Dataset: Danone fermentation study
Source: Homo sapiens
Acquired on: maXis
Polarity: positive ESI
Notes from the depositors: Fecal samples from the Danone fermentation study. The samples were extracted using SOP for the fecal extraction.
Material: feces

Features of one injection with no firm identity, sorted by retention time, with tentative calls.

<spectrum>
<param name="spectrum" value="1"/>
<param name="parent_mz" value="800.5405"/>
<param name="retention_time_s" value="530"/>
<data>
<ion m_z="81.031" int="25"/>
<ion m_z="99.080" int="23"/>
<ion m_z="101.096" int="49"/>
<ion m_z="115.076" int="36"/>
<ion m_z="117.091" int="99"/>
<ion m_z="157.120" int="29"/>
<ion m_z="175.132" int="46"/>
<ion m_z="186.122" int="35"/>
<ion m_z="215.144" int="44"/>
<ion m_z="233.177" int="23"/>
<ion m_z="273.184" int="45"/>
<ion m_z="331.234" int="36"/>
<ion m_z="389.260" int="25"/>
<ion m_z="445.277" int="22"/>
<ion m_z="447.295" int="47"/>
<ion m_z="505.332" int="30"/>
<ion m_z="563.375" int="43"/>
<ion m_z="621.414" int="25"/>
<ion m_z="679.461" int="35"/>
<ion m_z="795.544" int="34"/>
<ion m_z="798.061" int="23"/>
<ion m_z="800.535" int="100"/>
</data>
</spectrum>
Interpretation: By mass alone: 117.091 C6H13O2+, 101.096 C6H13O+.

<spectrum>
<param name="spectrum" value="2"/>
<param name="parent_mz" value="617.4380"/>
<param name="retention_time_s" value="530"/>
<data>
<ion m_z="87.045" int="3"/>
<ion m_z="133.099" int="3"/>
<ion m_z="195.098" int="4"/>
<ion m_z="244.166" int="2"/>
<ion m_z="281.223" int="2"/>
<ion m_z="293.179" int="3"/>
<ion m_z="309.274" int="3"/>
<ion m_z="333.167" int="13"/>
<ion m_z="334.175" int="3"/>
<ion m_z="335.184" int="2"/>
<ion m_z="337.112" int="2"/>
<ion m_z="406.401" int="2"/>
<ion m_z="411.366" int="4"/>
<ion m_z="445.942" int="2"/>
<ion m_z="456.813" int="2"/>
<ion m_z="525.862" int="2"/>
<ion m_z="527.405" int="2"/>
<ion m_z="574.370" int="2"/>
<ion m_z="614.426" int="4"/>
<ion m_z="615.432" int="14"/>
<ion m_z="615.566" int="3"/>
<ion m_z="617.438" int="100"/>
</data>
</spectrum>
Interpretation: Peaks explained: 333.167 C17H26NaO5+, 195.098 C9H16NaO3+. Best ion formula, uncertain: C35H62NaO7+.

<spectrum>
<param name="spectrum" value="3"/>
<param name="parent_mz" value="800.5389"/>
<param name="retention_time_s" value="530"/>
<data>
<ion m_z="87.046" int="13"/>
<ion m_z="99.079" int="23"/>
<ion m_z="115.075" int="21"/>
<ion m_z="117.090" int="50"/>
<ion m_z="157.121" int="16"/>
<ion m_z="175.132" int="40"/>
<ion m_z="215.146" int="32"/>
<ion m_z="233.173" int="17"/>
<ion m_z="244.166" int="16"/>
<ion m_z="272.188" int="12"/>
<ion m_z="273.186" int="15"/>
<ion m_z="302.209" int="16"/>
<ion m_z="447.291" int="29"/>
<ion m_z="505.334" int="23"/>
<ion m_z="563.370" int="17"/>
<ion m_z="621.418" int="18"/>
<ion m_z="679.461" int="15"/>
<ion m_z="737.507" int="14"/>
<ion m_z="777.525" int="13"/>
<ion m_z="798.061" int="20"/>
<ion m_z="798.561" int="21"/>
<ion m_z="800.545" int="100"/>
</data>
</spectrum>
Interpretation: Best ion formula, uncertain: C43H79NO10P+. This scan alone may not settle the call.

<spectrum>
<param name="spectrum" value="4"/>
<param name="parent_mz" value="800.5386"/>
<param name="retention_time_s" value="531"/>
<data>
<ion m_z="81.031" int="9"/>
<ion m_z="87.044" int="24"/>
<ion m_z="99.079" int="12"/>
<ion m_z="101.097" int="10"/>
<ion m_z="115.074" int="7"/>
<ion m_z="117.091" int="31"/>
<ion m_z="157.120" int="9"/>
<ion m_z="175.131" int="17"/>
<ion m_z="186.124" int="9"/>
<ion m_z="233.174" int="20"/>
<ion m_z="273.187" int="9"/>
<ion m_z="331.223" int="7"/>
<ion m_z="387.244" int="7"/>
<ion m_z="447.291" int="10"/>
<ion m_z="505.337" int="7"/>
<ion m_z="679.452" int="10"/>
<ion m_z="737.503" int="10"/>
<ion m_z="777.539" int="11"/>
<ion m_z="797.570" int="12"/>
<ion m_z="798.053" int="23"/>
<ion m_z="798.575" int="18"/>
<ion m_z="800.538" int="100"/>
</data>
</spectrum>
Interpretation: Best ion formula, uncertain: C43H79NO10P+. This scan alone may not settle the call.

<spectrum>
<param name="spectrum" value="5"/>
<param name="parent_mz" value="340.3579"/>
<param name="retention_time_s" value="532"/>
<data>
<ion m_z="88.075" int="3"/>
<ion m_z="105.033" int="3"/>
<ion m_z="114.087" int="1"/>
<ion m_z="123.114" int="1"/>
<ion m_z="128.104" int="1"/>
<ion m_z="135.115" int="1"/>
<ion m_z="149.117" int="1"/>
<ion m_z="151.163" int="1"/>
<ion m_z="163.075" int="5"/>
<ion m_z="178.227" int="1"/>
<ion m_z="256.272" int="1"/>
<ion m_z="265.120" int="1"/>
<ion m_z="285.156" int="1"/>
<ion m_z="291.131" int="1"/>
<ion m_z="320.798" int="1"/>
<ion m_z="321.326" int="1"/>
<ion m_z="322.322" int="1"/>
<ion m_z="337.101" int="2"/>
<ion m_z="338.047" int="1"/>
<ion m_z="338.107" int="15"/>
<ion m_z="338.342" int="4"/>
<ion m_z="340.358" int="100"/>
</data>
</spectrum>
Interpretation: By mass alone: 88.075 C4H10NO+.

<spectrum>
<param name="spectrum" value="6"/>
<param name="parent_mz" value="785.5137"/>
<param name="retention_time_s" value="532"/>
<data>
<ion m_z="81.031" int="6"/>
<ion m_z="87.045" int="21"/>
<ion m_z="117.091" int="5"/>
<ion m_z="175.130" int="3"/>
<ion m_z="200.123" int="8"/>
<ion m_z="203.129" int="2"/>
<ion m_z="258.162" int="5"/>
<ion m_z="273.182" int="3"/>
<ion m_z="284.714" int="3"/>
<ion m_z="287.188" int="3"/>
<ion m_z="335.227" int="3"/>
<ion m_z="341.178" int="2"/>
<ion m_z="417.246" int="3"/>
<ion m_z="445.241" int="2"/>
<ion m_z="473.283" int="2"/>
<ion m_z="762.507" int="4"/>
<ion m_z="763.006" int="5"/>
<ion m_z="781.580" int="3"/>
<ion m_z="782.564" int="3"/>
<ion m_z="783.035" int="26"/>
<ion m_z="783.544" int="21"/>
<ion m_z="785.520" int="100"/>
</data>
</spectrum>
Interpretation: By mass alone: 87.045 C4H7O2+.

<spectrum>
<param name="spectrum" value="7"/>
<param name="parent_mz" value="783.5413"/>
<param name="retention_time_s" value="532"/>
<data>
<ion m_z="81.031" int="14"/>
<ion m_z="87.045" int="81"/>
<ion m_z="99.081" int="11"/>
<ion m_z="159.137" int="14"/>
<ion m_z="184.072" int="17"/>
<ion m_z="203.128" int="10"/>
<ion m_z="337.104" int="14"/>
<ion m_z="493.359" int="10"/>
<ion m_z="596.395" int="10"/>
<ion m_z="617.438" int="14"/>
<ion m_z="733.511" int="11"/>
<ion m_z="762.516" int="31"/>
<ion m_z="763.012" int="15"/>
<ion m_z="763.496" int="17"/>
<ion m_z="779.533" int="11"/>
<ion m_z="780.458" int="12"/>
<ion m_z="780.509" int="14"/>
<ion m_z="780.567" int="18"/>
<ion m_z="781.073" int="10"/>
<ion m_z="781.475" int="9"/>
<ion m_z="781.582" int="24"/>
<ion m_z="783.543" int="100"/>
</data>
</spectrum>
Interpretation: By mass alone: 99.081 C6H11O+, 87.045 C4H7O2+.

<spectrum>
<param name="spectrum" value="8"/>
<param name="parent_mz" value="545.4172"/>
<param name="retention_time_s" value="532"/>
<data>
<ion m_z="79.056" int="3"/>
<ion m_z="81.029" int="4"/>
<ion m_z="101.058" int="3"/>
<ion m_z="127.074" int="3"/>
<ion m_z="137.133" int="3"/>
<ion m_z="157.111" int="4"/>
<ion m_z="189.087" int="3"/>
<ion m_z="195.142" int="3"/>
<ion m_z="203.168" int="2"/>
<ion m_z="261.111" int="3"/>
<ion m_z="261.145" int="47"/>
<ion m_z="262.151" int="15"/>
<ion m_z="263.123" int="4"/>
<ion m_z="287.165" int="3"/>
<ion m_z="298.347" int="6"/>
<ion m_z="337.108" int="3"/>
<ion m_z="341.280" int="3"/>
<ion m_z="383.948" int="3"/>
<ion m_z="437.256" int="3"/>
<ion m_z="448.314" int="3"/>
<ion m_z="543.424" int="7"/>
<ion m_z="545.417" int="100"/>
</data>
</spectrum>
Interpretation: Best ion formula, uncertain: C34H57O5+. This scan alone may not settle the call.

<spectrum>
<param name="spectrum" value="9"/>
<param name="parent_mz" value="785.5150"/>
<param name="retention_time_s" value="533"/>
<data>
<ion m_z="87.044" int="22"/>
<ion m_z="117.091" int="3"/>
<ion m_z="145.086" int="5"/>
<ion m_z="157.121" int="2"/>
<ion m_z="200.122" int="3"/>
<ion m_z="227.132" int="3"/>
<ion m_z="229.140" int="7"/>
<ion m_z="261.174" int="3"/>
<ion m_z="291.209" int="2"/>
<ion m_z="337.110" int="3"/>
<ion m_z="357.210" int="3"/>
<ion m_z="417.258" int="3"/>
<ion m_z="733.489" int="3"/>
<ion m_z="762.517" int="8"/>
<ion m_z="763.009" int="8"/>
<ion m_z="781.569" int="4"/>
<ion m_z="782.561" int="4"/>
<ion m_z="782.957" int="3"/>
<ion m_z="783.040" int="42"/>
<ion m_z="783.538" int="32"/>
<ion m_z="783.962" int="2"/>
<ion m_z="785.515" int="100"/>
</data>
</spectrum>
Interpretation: By mass alone: 117.091 C6H13O2+, 87.044 C4H7O2+.

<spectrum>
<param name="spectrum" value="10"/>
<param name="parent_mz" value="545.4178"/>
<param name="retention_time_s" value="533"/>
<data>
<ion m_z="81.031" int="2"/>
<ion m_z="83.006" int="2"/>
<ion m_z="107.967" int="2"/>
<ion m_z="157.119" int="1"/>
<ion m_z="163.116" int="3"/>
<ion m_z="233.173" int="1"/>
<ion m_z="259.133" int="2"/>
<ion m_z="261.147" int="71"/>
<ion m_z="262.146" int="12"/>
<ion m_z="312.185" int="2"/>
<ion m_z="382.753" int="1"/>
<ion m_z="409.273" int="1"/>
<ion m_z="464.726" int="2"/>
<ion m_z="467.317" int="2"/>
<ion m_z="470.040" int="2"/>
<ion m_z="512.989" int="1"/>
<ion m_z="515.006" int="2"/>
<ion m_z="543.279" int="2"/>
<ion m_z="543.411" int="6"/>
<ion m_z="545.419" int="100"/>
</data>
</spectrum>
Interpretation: Best ion formula, uncertain: C32H58NaO5+.

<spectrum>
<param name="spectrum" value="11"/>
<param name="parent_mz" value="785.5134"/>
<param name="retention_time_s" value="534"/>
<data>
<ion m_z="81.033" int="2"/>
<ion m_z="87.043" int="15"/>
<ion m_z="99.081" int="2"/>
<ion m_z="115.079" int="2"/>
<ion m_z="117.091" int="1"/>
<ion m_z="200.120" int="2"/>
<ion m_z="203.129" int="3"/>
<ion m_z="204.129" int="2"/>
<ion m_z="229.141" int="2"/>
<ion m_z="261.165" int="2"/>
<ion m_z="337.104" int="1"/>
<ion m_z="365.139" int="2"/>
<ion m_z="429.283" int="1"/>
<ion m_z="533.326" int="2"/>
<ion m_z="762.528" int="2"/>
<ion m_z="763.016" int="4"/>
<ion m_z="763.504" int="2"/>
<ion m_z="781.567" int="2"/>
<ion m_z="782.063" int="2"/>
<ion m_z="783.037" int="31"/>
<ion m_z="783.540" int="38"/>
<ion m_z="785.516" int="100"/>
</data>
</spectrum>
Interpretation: By mass alone: 99.081 C6H11O+, 87.043 C4H7O2+.

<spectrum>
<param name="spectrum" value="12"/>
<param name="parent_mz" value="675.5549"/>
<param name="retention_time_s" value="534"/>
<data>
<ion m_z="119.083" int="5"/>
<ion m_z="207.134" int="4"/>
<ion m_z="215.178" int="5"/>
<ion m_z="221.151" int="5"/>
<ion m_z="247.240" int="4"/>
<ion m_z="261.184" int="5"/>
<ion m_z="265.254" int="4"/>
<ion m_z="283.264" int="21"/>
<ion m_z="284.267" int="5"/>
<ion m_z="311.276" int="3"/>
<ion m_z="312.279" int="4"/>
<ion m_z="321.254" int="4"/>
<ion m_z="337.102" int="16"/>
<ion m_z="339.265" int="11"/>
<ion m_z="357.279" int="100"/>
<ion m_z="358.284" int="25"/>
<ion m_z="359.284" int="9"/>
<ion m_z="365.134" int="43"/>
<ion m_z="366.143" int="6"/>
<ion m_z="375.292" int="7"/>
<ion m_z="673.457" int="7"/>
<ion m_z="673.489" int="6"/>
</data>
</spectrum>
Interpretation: Assigned ions: 357.279 C24H37O2+, 283.264 C18H35O2+, 215.178 C16H23+. Best ion formula, uncertain: C42H75O6+.
Ranked candidates for C42H74O6 [M+H]+: CCCCCCC(O)CCCCCCCCCCC(=O)OC1CCC2(C)C(CCC3C2CC(O)C2(C)C(C(C)CCC(=O)O)CCC32)C1 (in silico): 7%; CCCCCCC(O)CCCCCCCCCCC(=O)OC1CCC2(C)C(C1)CC(O)C1C2CCC2(C)C(C(C)CCC(=O)O)CCC12 (in silico): 4%; not listed: 89%

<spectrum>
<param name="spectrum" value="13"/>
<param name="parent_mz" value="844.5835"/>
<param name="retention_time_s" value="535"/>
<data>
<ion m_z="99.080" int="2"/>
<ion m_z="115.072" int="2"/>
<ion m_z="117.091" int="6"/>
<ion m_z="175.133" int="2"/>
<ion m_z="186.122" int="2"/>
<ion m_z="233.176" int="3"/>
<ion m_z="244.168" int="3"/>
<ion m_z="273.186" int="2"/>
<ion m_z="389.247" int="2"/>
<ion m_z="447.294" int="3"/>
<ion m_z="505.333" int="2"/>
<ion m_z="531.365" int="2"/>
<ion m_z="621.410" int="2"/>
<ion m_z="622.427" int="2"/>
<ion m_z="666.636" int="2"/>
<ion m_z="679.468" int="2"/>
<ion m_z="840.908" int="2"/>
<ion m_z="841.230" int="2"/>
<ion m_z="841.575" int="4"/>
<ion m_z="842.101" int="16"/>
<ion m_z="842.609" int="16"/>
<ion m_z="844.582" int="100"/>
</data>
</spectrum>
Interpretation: By mass alone: 99.080 C6H11O+.

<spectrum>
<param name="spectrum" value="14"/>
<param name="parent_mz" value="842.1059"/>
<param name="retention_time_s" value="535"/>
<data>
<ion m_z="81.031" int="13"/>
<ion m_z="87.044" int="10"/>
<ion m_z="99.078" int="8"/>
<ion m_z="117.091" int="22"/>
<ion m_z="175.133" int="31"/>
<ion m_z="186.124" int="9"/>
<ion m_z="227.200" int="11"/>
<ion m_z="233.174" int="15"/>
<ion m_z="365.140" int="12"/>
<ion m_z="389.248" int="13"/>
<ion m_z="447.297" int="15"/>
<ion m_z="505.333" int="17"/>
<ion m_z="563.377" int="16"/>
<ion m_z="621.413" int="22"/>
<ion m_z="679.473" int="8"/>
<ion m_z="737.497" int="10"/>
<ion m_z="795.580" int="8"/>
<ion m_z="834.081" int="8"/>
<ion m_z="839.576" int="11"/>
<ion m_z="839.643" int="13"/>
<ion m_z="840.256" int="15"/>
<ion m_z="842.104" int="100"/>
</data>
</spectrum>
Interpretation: By mass alone: 117.091 C6H13O2+, 87.044 C4H7O2+.

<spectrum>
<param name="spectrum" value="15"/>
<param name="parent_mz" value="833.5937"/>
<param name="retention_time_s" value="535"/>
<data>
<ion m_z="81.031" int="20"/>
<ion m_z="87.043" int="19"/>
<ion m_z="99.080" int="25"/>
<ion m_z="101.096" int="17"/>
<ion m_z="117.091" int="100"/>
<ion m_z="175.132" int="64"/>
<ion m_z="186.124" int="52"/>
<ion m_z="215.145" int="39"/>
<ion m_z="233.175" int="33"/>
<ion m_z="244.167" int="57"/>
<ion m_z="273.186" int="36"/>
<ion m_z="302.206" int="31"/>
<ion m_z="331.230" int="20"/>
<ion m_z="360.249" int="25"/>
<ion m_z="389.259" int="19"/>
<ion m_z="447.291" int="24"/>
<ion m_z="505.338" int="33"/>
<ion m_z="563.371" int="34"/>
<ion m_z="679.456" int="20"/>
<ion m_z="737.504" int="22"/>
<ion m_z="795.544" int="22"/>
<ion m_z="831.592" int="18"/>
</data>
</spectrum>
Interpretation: By mass alone: 117.091 C6H13O2+, 87.043 C4H7O2+.

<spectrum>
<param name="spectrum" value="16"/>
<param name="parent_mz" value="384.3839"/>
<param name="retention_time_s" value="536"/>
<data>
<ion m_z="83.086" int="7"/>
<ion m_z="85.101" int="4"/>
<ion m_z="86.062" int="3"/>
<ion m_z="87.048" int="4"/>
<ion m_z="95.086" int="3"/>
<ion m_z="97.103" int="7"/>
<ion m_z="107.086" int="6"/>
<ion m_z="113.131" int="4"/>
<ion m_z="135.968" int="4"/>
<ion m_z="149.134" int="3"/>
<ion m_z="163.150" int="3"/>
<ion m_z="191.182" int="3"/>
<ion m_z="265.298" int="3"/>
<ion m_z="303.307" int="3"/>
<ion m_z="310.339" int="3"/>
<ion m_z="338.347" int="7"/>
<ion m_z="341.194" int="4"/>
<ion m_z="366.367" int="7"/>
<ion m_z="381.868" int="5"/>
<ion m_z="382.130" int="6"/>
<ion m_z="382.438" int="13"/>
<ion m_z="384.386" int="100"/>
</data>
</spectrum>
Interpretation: By mass alone: 107.086 C8H11+, 95.086 C7H11+, 85.101 C6H13+.

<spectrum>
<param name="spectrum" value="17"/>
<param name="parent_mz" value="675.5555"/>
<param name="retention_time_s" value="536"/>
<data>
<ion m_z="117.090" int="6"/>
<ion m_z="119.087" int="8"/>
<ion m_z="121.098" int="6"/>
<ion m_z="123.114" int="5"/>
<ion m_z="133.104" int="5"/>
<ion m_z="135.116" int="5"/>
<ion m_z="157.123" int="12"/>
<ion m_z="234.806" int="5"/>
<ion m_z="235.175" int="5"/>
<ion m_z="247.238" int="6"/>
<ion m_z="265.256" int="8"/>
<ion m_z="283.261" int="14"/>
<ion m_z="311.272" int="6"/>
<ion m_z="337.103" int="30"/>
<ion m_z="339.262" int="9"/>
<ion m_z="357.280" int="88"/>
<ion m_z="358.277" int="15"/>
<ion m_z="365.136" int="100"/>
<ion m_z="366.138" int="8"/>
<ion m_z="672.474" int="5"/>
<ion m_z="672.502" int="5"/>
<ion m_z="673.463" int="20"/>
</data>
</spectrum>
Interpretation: Best ion formula, uncertain: C42H75O6+. This scan alone may not settle the call.

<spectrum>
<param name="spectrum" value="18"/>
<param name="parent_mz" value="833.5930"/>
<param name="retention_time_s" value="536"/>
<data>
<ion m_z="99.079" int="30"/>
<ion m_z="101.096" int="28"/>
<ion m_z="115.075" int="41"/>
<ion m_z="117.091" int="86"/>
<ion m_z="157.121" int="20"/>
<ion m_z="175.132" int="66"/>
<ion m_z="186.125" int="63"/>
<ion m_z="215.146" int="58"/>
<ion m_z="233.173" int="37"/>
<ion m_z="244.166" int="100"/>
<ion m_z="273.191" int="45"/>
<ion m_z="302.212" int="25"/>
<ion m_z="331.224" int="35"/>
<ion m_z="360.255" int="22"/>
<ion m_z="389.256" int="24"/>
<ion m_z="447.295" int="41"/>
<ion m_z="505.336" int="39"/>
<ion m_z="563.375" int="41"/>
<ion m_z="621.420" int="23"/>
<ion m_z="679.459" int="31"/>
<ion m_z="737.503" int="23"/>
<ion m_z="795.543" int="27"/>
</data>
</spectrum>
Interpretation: By mass alone: 117.091 C6H13O2+, 101.096 C6H13O+.

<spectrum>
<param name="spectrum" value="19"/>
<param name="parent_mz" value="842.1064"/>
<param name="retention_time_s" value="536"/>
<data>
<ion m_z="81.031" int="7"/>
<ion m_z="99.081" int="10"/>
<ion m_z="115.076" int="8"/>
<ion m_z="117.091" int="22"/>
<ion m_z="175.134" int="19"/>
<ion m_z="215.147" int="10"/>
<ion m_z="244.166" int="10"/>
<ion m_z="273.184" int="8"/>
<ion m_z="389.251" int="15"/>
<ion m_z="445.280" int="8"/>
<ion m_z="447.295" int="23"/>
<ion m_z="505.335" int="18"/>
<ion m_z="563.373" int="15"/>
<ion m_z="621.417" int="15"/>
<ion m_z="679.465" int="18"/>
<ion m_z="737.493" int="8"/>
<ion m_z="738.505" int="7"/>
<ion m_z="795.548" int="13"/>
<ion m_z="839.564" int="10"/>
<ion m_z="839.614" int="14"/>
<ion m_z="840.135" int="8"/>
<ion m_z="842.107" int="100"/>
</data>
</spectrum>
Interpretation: By mass alone: 117.091 C6H13O2+, 115.076 C6H11O2+, 99.081 C6H11O+.

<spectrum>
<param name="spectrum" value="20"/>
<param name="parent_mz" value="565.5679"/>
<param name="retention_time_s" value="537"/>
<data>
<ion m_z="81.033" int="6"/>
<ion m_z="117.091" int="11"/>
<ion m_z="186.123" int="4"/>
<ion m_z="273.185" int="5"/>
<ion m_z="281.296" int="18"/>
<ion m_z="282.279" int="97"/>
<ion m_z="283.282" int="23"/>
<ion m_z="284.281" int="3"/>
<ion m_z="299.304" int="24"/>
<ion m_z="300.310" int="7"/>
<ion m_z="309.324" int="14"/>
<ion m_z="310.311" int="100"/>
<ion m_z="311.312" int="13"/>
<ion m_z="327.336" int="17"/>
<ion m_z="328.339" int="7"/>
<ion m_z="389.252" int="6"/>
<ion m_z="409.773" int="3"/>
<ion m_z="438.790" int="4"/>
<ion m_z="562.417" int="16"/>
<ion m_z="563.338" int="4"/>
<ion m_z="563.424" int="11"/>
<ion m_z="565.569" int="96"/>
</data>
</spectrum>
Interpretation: Main product ions: 310.311 C20H40NO+, 299.304 C18H39N2O+, 282.279 C18H36NO+, 281.296 C18H37N2+. [M+H]+ of C36H72N2O2; probably N-[2-(hexadecanoylamino)ethyl]octadecanamide, CCCCCCCCCCCCCCCCCC(=O)NCCNC(=O)CCCCCCCCCCCCCCC or a near isomer.
Ranked candidates for C36H72N2O2 [M+H]+: N-[2-(hexadecanoylamino)ethyl]octadecanamide, CCCCCCCCCCCCCCCCCC(=O)NCCNC(=O)CCCCCCCCCCCCCCC: 71%; not listed: 29%

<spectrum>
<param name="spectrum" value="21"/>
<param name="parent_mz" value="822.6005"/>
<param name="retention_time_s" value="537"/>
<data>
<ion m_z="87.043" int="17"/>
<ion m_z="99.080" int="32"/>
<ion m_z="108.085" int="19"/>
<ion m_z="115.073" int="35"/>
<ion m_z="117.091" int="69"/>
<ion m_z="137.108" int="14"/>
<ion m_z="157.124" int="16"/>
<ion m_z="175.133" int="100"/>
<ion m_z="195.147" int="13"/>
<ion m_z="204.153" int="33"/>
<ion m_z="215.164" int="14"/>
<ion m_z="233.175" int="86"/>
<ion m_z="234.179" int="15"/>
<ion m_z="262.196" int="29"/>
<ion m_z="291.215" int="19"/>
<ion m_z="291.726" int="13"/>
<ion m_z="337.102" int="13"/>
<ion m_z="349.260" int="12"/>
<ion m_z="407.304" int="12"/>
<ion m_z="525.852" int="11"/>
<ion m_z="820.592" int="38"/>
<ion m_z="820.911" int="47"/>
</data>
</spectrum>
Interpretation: By mass alone: 137.108 C8H13N2+, 117.091 C6H13O2+.

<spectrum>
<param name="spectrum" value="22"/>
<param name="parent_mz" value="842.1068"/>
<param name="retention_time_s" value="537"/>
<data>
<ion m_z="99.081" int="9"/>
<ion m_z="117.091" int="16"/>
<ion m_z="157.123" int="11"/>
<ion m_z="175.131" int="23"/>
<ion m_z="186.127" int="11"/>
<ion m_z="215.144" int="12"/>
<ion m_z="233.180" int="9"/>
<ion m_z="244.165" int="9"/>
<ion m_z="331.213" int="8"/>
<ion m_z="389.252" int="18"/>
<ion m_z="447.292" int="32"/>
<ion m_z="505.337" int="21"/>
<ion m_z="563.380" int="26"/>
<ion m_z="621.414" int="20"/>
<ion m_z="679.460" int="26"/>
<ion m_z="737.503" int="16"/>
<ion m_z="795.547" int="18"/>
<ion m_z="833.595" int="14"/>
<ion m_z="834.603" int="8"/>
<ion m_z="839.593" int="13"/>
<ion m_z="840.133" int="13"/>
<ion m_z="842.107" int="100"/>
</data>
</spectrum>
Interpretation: By mass alone: 157.123 C9H17O2+, 117.091 C6H13O2+, 99.081 C6H11O+.
